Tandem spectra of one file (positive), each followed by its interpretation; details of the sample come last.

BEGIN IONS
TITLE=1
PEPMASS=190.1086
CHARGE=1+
69.0453 4 C3H5N2+
81.0452 4 C4H5N2+
95.0608 2 C5H7N2+ (C4H5N3 lost)
107.0607 5 C6H7N2+ (C3H5N3 lost)
108.0560 6 C5H6N3+ (C4H6N2 lost)
110.0717 6 C5H8N3+ (C4H4N2 lost)
111.0796 6
120.0558 3 C6H6N3+ (C3H6N2 lost)
121.9664 5
122.0715 12 C6H8N3+ (C3H4N2 lost)
123.0666 3 C5H7N4+ (C4H5N lost)
132.0556 3 C7H6N3+ (C2H6N2 lost)
136.0870 3 C7H10N3+ (C2H2N2 lost)
146.0713 3 C8H8N3+ (CH4N2 lost)
147.0666 5 C7H7N4+ (C2H5N lost)
148.0870 13 C8H10N3+ (CH2N2 lost)
148.9960 3
149.0235 3
149.0451 8
149.0823 40 C7H9N4+ (C2H3N lost)
150.0901 30 C7H10N4+•
163.0978 15 C8H11N4+ (HCN lost)
167.0066 4
167.0241 2
167.0554 16
169.0346 4
173.0821 16 C9H9N4+ (NH3 lost)
190.1087 100 C9H12N5+ precursor
END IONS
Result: Tentative composition C9H12N5+. Confidence 0.76. tR 17.6 min.

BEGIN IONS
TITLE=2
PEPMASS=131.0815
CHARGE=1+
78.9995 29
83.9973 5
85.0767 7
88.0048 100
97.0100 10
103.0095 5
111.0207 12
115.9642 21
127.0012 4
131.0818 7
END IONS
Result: Tentative composition C5H11N2O2+. This ion alone may not settle the call. Much of the strong signal is not assigned to this ion. tR 17.5 min.

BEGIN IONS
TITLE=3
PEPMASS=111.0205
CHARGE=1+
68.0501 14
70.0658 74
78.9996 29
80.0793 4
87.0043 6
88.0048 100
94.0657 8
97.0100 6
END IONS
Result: No formula scored well. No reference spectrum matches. tR 17.5 min.

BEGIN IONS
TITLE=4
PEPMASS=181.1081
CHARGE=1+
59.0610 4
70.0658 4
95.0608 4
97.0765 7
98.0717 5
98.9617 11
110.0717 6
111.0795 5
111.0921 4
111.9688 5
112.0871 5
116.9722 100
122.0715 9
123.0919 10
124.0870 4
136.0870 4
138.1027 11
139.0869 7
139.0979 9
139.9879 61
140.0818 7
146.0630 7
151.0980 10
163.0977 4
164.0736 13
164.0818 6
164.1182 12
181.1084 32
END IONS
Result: The ion is C8H13N4O+. This ion alone may not settle the call. Much of the strong signal is not assigned to this ion. tR 17.6 min.

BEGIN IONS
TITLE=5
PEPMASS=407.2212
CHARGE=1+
64.0115 3
79.0548 4
81.0705 40 C6H9+
119.0858 8 C9H11+
157.0573 3
171.0132 4
218.9241 3
220.9833 3
239.8144 3
285.1121 13 C17H17O4+
307.1336 6 C20H19O3+
318.1619 4
321.1474 3
323.1267 3
327.1585 25
329.1892 5
331.1322 3
332.1413 6
333.1496 5 C22H21O3+ (C4H10O lost)
347.1644 8 C23H23O3+ (C3H8O lost)
359.1640 11 C24H23O3+ (C2H8O lost)
361.2156 15
365.1748 47 C23H25O4+ (C3H6 lost)
373.1801 5 C25H25O3+ (CH6O lost)
374.1880 30 C25H26O3+•
379.2271 7 C25H31O3+ (CO lost)
389.2110 100 C26H29O3+ (H2O lost)
407.2216 86 C26H31O4+ precursor
END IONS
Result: Tentative composition C26H31O4+. Confidence 0.55. tR 17.6 min.

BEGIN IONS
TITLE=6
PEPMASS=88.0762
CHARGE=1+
56.0501 3
58.0658 5 C3H8N+ (CH2O lost)
60.0451 100 C2H6NO+ (C2H4 lost)
70.0658 7 C4H8N+ (H2O lost)
71.0134 4
71.0691 4
88.0762 14 C4H10NO+ precursor
END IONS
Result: Ion C4H10NO+, likely [M+H]+ of C4H9NO; structure open. Confidence 0.78. tR 17.6 min.
Structure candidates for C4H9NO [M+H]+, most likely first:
N-ethylacetamide, CCNC(C)=O (0.27)
Butyramide, CCCC(N)=O (0.08)
other (0.65)

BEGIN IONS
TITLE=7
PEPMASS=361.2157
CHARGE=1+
50.0545 2
57.0705 7 C4H9+
80.0073 2
96.1288 2
109.0319 7
249.0910 73 C17H13O2+
305.1533 25 C21H21O2+ (C4H8 lost)
331.3214 3
361.2159 100 C25H29O2+ precursor
END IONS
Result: Tentative composition C25H29O2+. Confidence 0.68. tR 17.5 min.
Structure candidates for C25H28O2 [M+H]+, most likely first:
CC(C)(C)c1cc(-c2c(C=O)ccc3ccccc23)cc(C(C)(C)C)c1O (0.13)
other (0.87)

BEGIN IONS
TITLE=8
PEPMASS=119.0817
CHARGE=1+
50.0810 5
56.9206 5
59.0611 100 C2H7N2+ (C2H4O2 lost)
60.0451 7 C2H6NO+ (C2H5NO lost)
60.0771 6
72.9379 7
74.0954 5
85.0524 6
85.0765 10
87.0557 30 C3H7N2O+ (CH4O lost)
91.0546 9
113.9641 29
END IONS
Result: Tentative composition C4H11N2O2+. Confidence 0.83. tR 17.7 min.

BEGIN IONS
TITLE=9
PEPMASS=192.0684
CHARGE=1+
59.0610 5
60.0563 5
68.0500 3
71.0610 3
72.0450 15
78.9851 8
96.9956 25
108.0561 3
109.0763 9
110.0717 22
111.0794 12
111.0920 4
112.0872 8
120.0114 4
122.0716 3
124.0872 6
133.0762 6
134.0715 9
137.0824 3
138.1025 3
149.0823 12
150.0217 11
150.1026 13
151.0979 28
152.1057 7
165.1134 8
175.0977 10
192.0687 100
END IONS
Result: Losses from the precursor: C3H6 to 150.0217. By mass alone: 112.0872 C5H10N3+, 72.0450 C3H6NO+, 68.0500 C4H6N+. No formula scored well. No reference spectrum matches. tR 17.6 min.

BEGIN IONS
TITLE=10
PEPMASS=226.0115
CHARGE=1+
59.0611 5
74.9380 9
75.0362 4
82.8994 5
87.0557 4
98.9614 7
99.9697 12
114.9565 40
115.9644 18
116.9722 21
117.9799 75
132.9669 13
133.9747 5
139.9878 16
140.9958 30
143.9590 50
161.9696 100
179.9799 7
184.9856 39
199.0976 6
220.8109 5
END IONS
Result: Reads as inorganic or metal-containing ion. Confidence 0.80. tR 17.5 min.

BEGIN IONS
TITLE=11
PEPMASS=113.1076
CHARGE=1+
54.0345 32 C3H4N+ (C3H9N lost)
55.0185 5
56.0501 14 C3H6N+ (C3H7N lost)
57.0297 4
58.0658 14 C3H8N+ (C3H5N lost)
58.9742 3
60.0451 24
68.0500 12 C4H6N+ (C2H7N lost)
69.9117 4
70.0658 57 C4H8N+ (C2H5N lost)
71.0609 21 C3H7N2+ (C3H6 lost)
71.0690 11
72.0450 14
72.0813 9 C4H10N+ (C2H3N lost)
73.0526 4
81.0452 30
81.0575 4
82.0656 4
83.0610 100 C4H7N2+ (C2H6 lost)
85.0763 11 C4H9N2+ (C2H4 lost)
86.0604 13
86.0799 11
90.0012 31
95.0609 55
96.0449 11
96.0642 9
96.0812 48 C6H10N+ (NH3 lost)
113.1076 91 C6H13N2+ precursor
END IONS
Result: Ion C6H13N2+, likely [M+H]+ of C6H12N2; structure open. Confidence 0.83. tR 17.7 min.
Structure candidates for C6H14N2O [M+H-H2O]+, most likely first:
N-acetylputrescine, CC(=O)NCCCCN (0.14)
other (0.86)

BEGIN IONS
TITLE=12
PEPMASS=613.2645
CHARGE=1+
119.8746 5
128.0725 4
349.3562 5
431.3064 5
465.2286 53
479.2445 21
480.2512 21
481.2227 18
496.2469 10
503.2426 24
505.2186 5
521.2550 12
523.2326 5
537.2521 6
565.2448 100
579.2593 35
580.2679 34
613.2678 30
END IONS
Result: Losses from the precursor: C5H8O4 to 481.2227. Ranked ion formulas (unconfirmed): C33H41O11+ (85% of fragment height). If right, neutral C33H40O11, [M+H]+. Assuming C33H41O11+: fragment formulas: 565.2448 C32H37O9+, 537.2521 C31H37O8+, 523.2326 C30H35O8+, 521.2550 C31H37O7+, 503.2426 C31H35O6+, 481.2227 C28H33O7+, 479.2445 C29H35O6+, 465.2286 C28H33O6+. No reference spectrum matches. tR 17.5 min.

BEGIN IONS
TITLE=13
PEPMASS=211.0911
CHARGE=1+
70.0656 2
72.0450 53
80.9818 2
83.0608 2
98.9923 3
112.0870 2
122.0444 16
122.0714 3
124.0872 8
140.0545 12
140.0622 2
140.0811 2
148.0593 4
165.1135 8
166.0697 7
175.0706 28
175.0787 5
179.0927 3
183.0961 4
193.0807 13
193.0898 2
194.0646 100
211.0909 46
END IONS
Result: Losses from the precursor: NH3 to 194.0646, H2O to 193.0807, 2 H2O to 175.0706. By mass alone: 72.0450 C3H6NO+. No formula scored well. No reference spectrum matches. tR 17.6 min.

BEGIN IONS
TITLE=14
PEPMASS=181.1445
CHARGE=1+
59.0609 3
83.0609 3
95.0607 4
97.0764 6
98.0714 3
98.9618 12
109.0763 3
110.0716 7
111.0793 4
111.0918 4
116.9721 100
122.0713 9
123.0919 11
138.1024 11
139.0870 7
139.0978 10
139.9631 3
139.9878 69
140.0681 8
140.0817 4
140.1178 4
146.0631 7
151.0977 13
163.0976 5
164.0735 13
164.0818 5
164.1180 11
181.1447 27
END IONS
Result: The ion is C9H17N4+. This ion alone may not settle the call. Much of the strong signal is not assigned to this ion. tR 17.5 min.

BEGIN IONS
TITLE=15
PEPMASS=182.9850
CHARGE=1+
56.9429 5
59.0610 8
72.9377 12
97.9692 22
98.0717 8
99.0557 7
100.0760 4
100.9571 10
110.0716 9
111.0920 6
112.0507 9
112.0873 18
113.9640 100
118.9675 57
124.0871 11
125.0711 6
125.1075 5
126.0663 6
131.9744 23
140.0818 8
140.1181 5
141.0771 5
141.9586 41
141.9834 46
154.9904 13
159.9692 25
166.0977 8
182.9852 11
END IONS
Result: Reads as iron adduct ion (FeC5H7N2O2+). Confidence 0.93. tR 17.5 min.

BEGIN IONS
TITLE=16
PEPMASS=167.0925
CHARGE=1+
56.0501 18 C3H6N+
59.0610 35 C2H7N2+
68.0500 9 C4H6N+ (C3H5N3O lost)
70.0657 10 C4H8N+ (C3H3N3O lost)
82.0657 11 C5H8N+ (C2H3N3O lost)
83.0609 20 C4H7N2+ (C3H4N2O lost)
85.0765 20 C4H9N2+ (C3H2N2O lost)
97.0765 14 C5H9N2+ (C2H2N2O lost)
98.0717 15 C4H8N3+ (C3H3NO lost)
109.0764 62 C6H9N2+ (CH2N2O lost)
110.0716 16 C5H8N3+ (C2H3NO lost)
110.0843 12
111.0795 11
111.0920 18 C6H11N2+ (CN2O lost)
112.0873 16 C5H10N3+ (C2HNO lost)
122.0716 12 C6H8N3+ (CH3NO lost)
124.0871 34 C6H10N3+ (HNCO lost)
125.0712 12 C6H9N2O+ (CH2N2 lost)
125.0823 36 C5H9N4+ (C2H2O lost)
125.1078 10
126.0662 13 C5H8N3O+ (C2H3N lost)
126.1028 32
137.0824 17 C6H9N4+ (CH2O lost)
138.1027 12
149.0821 13 C7H9N4+ (H2O lost)
150.0662 13 C7H8N3O+ (NH3 lost)
150.1026 100
167.0928 72 C7H11N4O+ precursor
END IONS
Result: Ion C7H11N4O+, likely [M+H]+ of C7H10N4O; structure open. Confidence 0.88. tR 17.6 min.
Structure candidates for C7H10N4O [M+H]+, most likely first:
N-(4-amino-2-methylpyrimidin-5-yl)acetamide, CC(=O)Nc1cnc(C)nc1N (0.35)
4-amino-5-formamidomethyl-2-methylpyrimidine, Cc1ncc(CNC=O)c(N)n1 (0.04)
other (0.61)

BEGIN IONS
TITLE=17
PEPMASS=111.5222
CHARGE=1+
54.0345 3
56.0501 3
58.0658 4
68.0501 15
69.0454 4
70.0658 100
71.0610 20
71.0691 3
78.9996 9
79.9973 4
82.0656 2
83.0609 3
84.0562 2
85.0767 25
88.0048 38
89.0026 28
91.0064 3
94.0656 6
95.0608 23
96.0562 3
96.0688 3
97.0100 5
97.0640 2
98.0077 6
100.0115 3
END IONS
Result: No formula scored well. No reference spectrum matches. tR 17.6 min.

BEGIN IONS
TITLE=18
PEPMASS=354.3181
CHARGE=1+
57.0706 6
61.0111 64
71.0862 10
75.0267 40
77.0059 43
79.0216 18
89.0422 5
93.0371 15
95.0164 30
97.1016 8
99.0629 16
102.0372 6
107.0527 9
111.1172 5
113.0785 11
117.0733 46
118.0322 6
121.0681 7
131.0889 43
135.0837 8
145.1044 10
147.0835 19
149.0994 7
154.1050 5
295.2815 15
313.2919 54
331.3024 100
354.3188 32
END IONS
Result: By mass alone: 111.1172 C8H15+, 97.1016 C7H13+, 71.0862 C5H11+, 57.0706 C4H9+. No formula scored well. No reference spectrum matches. tR 17.6 min.

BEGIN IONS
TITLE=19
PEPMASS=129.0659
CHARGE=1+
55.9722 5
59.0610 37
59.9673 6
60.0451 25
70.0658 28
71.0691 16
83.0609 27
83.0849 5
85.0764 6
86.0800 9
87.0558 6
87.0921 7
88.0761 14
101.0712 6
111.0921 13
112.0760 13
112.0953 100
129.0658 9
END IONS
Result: The ion is C5H9N2O2+. tR 17.7 min.

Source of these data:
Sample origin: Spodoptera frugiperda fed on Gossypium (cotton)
Instrument: Q Exactive
Preparation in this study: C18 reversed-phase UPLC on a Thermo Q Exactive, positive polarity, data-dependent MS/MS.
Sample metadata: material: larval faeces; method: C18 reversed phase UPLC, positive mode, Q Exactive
Project: Massive Cotton pos gutcontent faeces
